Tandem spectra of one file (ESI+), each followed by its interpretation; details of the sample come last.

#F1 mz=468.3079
strong (>30%): 86.0966 [C5H12N+] 110.0714 [C5H8N3+] 156.0770 [C6H10N3O2+] 468.3076 [C24H42N3O6+ precursor]
medium (5-30%): 70.0655 [C4H8N+] 72.0811 [C4H10N+] 84.0809 [C5H10N+] 95.0605 [C5H7N2+] 109.1014 [C8H13+] 112.0869 [C5H10N3+] 120.0809 [C8H10N+] 129.1021 422.3011 [C23H40N3O4+]
weak (<5%): 67.0547 69.0703 81.0701 84.0445 136.0767 [C8H10NO+]
-> Ion formula probably C24H42N3O6+. A better scan would help confirm this. Observed at 222 s.

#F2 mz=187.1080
strong (>30%): 70.0655 [C4H8N+]
medium (5-30%): 187.1080 [C8H15N2O3+ precursor]
-> C8H15N2O3+; most likely C8H14N2O3 as [M+H]+. No structure assigned. Class: Carboxylic acids and derivatives. Observed at 224 s.
Structure candidates for C8H14N2O3 [M+H]+, most likely first: Alanyl-proline, CC(N)C(=O)N1CCCC1C(=O)O, p=0.29; Methyl prolylglycinate, COC(=O)CNC(=O)C1CCCN1, p=0.07; other, p=0.64

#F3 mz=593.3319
strong (>30%): 86.0966 [C5H12N+] 343.1663 [C19H23N2O4+] 344.1732 [C19H24N2O4+•]
medium (5-30%): 56.0500 [C3H6N+] 70.0655 [C4H8N+] 72.0811 [C4H10N+] 74.0604 [C3H8NO+] 84.0445 [C4H6NO+] 84.0810 [C5H10N+] 102.0550 [C4H8NO2+] 110.0714 [C5H8N3+] 120.0810 [C8H10N+] 129.1024 130.0656 [C9H8N+] 136.0759 [C8H10NO+] 159.0920 [C10H11N2+] 191.0406 [C4H7N4O5+] 345.1770 468.2503 [C26H34N3O5+] 593.3356 [C33H45N4O6+ precursor]
weak (<5%): 60.0449 87.0555 101.0712 130.0497 132.1024 187.1448 285.1610 469.2553
-> Ion formula probably C33H45N4O6+. Class: Tetrapyrroles and derivatives. A better scan would help confirm this. Observed at 228 s.
Structure candidates for C33H44N4O6 [M+H]+, most likely first: CCC1=C(C)C(Cc2[nH]c(C=C3N=C(CC4NC(=O)C(C)C4CC)C(C)=C3CCC(=O)O)c(CCC(=O)O)c2C)NC1=O (in silico), p=0.11; other, p=0.89

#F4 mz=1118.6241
strong (>30%): 70.0655 [C4H8N+] 72.0811 [C4H10N+] 86.0966 [C5H12N+] 125.0712 [C6H9N2O+] 136.0759 [C8H10NO+] 159.0920 [C10H11N2+] 199.1805 [C11H23N2O+] 227.1758 [C12H23N2O2+] 248.1243 [C9H18N3O5+] 256.1462 [C17H20O2+•] 284.1396 [C16H18N3O2+] 326.2438 [C17H32N3O3+] 531.2571
medium (5-30%): 147.0765 [C5H11N2O3+] 171.1490 [C9H19N2O+] 199.1449 [C10H19N2O2+] 213.1601 [C11H21N2O2+] 230.1142 233.1288 [C13H17N2O2+] 235.1451 [C13H19N2O2+] 249.1590 263.1394 [C14H19N2O3+] 277.1541 [C15H21N2O3+] 317.2229 [C19H29N2O2+] 385.1865 425.3132 489.3092 513.2462
-> C56H84N11O13+; most likely C56H83N11O13 as [M+H]+. No structure assigned. Class: Polypeptides. Observed at 228 s.
Structure candidates for C56H83N11O13 [M+H]+, most likely first: CC(C)CC(N)C(=O)NC(CC(C)C)C(=O)NC(C(=O)NC(C(=O)NC(Cc1ccc(O)cc1)C(=O)N1CCCC1C(=O)NC(Cc1c[nH]c2ccccc12)C(=O)NC(C(=O)NC(CCC(N)=O)C(=O)O)C(C)O)C(C)C)C(C)C (in silico), p=0.16; other, p=0.84

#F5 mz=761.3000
strong (>30%): 70.0655 [C4H8N+] 72.0812 [C4H10N+] 84.0810 [C5H10N+] 86.0967 [C5H12N+] 120.0811 [C8H10N+] 129.1024
medium (5-30%): 56.0501 [C3H6N+] 60.0450 [C2H6NO+] 74.0604 [C3H8NO+] 84.0446 [C4H6NO+] 87.0555 [C3H7N2O+] 87.1001 101.0712 [C4H9N2O+] 102.0553 [C4H8NO2+] 110.0714 [C5H8N3+] 136.0760 [C8H10NO+] 159.0924 [C10H11N2+] 267.1139 [C16H15N2O2+] 285.1242 [C16H17N2O3+] 287.1402 [C16H19N2O3+] 299.1385 [C17H19N2O3+]
weak (<5%): 55.0547 [C4H7+] 71.0688 104.0533 130.0657 143.1174 201.1245 215.1397
-> Ion formula probably C39H45N4O12+. A better scan would help confirm this. Observed at 229 s.

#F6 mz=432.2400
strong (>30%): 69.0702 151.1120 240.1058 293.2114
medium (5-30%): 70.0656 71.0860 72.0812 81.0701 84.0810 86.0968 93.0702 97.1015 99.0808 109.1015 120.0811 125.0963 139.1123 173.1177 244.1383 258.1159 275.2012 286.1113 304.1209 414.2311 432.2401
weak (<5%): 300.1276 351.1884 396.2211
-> Neutral losses: H2O to 414.2311. Ranked ion formulas (unconfirmed): C21H38NO6S+ 0.53. The first would be C21H37NO6S as [M+H]+. Assuming C21H38NO6S+: main product ions: 414.2311 C21H36NO5S+, 396.2211 C21H34NO4S+, 304.1209 C13H22NO5S+, 300.1276 C14H22NO4S+, 293.2114 C18H29O3+, 286.1113 C13H20NO4S+, 275.2012 C18H27O2+, 258.1159 C12H20NO3S+, 240.1058 C12H18NO2S+, 173.1177 C9H17O3+, 151.1120 C10H15O+, 139.1123 C9H15O+, 125.0963 C8H13O+, 120.0811 C8H10N+, 109.1015 C8H13+, 99.0808 C6H11O+, 97.1015 C7H13+, 93.0702 C7H9+, 86.0968 C5H12N+, 84.0810 C5H10N+, 81.0701 C6H9+, 72.0812 C4H10N+, 71.0860 C5H11+, 70.0656 C4H8N+, 69.0702 C5H9+. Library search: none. Observed at 229 s.

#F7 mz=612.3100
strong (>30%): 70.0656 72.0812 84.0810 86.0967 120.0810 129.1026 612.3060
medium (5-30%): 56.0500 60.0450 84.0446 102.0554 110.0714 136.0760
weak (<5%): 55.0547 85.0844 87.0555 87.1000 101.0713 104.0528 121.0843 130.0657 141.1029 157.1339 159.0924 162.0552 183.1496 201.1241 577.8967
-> Low-mass fragments fit 136.0760 C8H10NO+, 120.0810 C8H10N+, 110.0714 C5H8N3+, 102.0554 C4H8NO2+, 86.0967 C5H12N+, 84.0810 C5H10N+, 84.0446 C4H6NO+, 72.0812 C4H10N+, 70.0656 C4H8N+, 60.0450 C2H6NO+, 56.0500 C3H6N+. Ranked ion formulas (unconfirmed): C33H46N3O6S+ 0.13. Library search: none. Observed at 229 s.

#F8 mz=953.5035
strong (>30%): 70.0655 [C4H8N+] 72.0813 [C4H10N+] 84.0811 [C5H10N+] 86.0966 [C5H12N+] 110.0714 [C5H8N3+] 120.0810 [C8H10N+] 129.1024
medium (5-30%): 56.0501 [C3H6N+] 71.0690 74.0604 [C3H8NO+] 84.0446 [C4H6NO+] 101.0714 [C4H9N2O+] 102.0552 [C4H8NO2+] 104.0534 136.0758 [C8H10NO+] 159.0927 [C10H11N2+] 177.0550 [C10H9O3+] 185.0913 187.1443 [C9H19N2O2+] 207.1133 [C11H15N2O2+] 215.1397 [C10H19N2O3+] 835.9839
weak (<5%): 130.0875 183.1133 [C9H15N2O2+] 186.9673 308.2344 545.4529 816.4686
-> C44H70N10NaO12+; most likely C44H70N10O12 as [M+Na]+. No structure assigned. Another ion of the same compound would help confirm this. Observed at 231 s.

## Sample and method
Sample origin: Mus musculus
Instrument: Q Exactive
Study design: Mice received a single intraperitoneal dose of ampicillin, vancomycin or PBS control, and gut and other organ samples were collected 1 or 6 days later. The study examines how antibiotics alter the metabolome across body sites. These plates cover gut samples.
Run details: extract: methanol-water (1:1); method: reverse phase C18, positive ESI, Q Exactive; material: colon
Data set: ABX 3D Mouse Plates 1-16
Repository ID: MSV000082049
